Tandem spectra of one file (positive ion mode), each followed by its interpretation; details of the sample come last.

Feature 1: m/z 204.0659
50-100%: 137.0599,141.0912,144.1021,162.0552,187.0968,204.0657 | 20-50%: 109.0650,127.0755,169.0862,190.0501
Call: Ion C11H10NO3+, likely [M+H]+ of C11H9NO3; structure open. tR 259 s.

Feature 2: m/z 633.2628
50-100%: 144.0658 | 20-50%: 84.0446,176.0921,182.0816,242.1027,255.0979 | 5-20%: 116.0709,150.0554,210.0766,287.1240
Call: By mass alone: 144.0658 C6H10NO3+, 116.0709 C5H10NO2+, 84.0446 C4H6NO+. Commonly read as 84.0446 (glutamate or glutamine fragment), though other structures fit. Candidate ion formulas, none certain: C26H41N4O14+ (100% of fragment height). tR 265 s.

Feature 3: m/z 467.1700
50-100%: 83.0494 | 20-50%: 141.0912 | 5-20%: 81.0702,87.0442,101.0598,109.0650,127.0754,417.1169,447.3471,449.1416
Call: By mass alone: 141.0912 C8H13O2+, 127.0754 C7H11O2+, 109.0650 C7H9O+, 101.0598 C5H9O2+, 87.0442 C4H7O2+, 83.0494 C5H7O+, 81.0702 C6H9+. tR 256 s.

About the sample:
Source given for the study: environmental samples
Acquired on: Q Exactive
Study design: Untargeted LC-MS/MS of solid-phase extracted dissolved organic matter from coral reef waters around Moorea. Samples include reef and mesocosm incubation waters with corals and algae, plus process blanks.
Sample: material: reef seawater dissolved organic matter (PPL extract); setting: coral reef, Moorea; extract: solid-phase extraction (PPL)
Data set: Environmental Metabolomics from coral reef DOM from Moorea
